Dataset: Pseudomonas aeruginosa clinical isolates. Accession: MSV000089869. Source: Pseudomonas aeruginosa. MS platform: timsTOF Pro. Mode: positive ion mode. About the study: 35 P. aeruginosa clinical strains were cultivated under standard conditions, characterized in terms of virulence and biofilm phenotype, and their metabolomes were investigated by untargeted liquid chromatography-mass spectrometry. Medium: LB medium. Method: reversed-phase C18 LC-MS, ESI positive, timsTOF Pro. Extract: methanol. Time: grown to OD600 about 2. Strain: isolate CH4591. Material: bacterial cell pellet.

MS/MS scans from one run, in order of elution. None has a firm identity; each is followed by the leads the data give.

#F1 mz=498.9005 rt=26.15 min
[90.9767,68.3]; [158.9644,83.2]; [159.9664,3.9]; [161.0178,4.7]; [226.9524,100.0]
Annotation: Likely salt cluster ion: C7H3O10F6Na6+. Estimated probability 0.96.

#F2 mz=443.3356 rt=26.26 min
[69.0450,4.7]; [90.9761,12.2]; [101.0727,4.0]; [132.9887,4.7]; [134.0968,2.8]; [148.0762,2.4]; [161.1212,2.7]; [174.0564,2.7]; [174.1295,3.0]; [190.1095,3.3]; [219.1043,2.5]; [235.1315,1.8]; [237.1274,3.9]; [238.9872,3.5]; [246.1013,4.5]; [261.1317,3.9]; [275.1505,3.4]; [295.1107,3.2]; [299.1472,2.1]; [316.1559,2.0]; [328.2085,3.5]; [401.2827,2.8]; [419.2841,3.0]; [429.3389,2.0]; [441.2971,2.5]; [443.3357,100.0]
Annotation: By mass alone: 134.0968 C9H12N+, 69.0450 C3H5N2+. No formula scored well. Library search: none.

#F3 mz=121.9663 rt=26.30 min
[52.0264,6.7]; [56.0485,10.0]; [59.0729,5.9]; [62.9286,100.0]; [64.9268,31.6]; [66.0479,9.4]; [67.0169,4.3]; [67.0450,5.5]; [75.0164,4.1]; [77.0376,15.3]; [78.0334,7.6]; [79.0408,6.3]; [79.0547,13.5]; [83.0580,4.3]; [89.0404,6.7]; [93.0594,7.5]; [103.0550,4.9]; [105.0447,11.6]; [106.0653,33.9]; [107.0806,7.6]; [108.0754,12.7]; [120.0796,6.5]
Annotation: Likely inorganic or metal-containing ion. This scan alone may not settle the call. Estimated probability 0.78.

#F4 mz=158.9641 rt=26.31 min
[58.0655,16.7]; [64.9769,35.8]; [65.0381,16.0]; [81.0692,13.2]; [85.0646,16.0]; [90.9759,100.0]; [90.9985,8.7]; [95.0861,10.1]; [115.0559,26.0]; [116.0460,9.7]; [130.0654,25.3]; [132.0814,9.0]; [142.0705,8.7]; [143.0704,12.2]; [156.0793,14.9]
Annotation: Likely inorganic or metal-containing ion. This scan alone may not settle the call. Estimated probability 0.78.

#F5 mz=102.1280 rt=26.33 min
[46.0647,1.1]; [58.0651,10.5] [C3H8N+ (loss of C3H8)]; [59.0599,12.3]; [72.0796,4.7]; [73.0882,1.2]; [74.0961,33.6] [C4H12N+ (loss of C2H4)]; [102.1281,100.0] [precursor]
Annotation: [M+H]+ of C6H15N, probably Triethylamine, CCN(CC)CC. Estimated probability 0.73.
Possible structures for C6H15N [M+H]+ (probability): Triethylamine, CCN(CC)CC 0.73; something else 0.27

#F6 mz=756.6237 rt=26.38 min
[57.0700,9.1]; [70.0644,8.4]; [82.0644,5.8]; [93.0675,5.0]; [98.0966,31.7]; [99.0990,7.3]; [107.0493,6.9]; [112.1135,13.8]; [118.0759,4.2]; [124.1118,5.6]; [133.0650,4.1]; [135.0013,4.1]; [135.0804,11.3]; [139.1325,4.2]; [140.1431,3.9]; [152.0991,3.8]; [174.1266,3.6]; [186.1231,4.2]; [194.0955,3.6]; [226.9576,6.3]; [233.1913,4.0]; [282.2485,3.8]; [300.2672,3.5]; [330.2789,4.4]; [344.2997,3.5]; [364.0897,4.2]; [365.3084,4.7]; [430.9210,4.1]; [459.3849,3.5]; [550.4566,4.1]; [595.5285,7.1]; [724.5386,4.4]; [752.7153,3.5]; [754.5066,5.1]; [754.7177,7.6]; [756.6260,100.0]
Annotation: By mass alone: 140.1431 C9H18N+, 135.0804 C9H11O+, 124.1118 C8H14N+, 107.0493 C7H7O+, 98.0966 C6H12N+, 57.0700 C4H9+. No formula scored well. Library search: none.

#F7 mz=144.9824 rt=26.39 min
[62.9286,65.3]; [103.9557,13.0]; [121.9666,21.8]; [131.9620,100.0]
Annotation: Likely inorganic or metal-containing ion. Estimated probability 0.80.

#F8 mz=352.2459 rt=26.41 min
[80.9488,4.4]; [81.0181,100.0] [CH5O4+]; [90.9765,8.8]; [94.0262,18.2] [C3H5NNaO+]; [95.0333,5.3] [C2H7O4+]; [123.0649,3.8]; [136.0730,3.1]; [150.0886,7.6] [C7H13NNaO+]; [165.1126,17.2] [C7H17O4+]; [192.0990,3.1]; [194.1151,42.5] [C9H17NNaO2+]; [210.1104,7.9] [C9H17NNaO3+]
Annotation: C18H35NNaO4+; most likely C18H35NO4 as [M+Na]+. No structure assigned. Estimated probability 0.75.
Possible structures for C18H35NO4 [M+Na]+ (probability): CCCCCCCCC1OOC(CCCCCCCC(N)=O)O1 (in silico) 0.19; something else 0.81

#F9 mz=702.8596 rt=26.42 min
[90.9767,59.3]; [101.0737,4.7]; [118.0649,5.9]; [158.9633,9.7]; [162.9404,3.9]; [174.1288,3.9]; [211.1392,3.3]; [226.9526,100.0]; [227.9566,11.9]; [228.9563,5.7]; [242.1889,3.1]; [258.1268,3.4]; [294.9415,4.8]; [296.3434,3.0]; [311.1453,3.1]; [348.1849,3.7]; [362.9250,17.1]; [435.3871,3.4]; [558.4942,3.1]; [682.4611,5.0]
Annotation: Likely salt cluster ion: C7H14O21P2Na9+. This scan alone may not settle the call. Estimated probability 0.80.

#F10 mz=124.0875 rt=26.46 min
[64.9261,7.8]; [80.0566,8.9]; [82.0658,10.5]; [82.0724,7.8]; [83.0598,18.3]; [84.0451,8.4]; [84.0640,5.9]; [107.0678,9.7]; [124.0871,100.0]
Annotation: Tentative composition C6H10N3+. This scan alone may not settle the call.

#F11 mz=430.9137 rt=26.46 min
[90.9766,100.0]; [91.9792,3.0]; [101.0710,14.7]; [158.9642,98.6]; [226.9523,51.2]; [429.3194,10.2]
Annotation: Likely salt cluster ion: C6H6O12Na7+. Estimated probability 0.84.

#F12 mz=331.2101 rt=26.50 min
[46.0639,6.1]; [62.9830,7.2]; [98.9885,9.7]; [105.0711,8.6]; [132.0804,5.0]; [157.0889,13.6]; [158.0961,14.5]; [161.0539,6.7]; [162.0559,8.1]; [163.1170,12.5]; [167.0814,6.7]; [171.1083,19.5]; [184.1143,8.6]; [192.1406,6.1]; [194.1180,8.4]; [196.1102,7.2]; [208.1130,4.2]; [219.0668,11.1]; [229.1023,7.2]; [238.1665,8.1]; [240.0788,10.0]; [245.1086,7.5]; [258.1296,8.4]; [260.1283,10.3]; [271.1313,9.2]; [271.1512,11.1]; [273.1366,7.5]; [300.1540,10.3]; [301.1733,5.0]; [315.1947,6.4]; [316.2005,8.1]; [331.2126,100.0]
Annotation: By mass alone: 132.0804 C9H10N+. No formula scored well. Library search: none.

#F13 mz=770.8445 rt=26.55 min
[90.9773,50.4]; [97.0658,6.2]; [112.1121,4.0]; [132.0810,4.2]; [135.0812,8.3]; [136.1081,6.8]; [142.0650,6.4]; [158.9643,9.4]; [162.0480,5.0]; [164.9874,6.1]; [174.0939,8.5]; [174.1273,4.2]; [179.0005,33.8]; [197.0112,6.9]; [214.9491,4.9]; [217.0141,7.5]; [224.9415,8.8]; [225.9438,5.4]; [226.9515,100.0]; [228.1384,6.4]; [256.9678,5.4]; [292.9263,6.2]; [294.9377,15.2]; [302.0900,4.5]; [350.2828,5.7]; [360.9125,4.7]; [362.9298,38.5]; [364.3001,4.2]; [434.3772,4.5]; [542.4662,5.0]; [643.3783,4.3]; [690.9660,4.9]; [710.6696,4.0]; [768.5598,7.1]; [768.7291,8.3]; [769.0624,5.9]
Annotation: Likely salt cluster ion: C8H15O23P2Na10+. Estimated probability 0.56.

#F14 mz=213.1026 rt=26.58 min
[69.0716,1.9]; [81.0692,1.9] [C6H9+]; [82.0669,2.9]; [95.0875,1.6]; [111.1144,2.0]; [115.9617,2.3]; [116.0506,1.3]; [128.0462,1.5]; [129.0424,1.7]; [142.0668,3.6]; [142.0795,1.9]; [143.0611,1.9] [C9H7N2+ (loss of C4H6O)]; [144.0804,4.3] [C10H10N+ (loss of C3H3NO)]; [155.0628,1.4]; [156.1379,1.9]; [169.0761,36.3] [C11H9N2+ (loss of C2H4O)]; [170.0842,41.5] [C11H10N2+•]; [184.1139,3.0]; [185.1090,1.4]; [198.0780,12.1]; [213.1031,100.0] [precursor]
Annotation: C13H13N2O+; most likely C13H12N2O as [M+H]+. No structure assigned. This scan alone may not settle the call. Estimated probability 0.83.
Possible structures for C13H12N2O [M+H]+ (probability): Harmine, COc1ccc2c(c1)[nH]c1c(C)nccc12 0.39; 6-Methoxyharman, COc1ccc2[nH]c3c(C)nccc3c2c1 0.09; something else 0.52

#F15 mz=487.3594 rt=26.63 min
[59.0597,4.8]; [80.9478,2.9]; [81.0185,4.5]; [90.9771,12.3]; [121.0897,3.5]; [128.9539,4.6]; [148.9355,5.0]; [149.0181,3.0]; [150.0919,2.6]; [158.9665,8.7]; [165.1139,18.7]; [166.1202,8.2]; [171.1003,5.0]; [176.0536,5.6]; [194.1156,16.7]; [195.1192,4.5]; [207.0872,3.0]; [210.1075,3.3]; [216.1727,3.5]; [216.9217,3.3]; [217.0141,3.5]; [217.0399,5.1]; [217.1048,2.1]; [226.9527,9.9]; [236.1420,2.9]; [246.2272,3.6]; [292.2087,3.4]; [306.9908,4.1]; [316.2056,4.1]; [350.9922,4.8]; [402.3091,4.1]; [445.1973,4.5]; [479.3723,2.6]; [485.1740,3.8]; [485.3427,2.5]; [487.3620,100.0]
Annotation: By mass alone: 165.1139 C8H13N4+, 150.0919 C9H12NO+. No formula scored well. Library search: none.
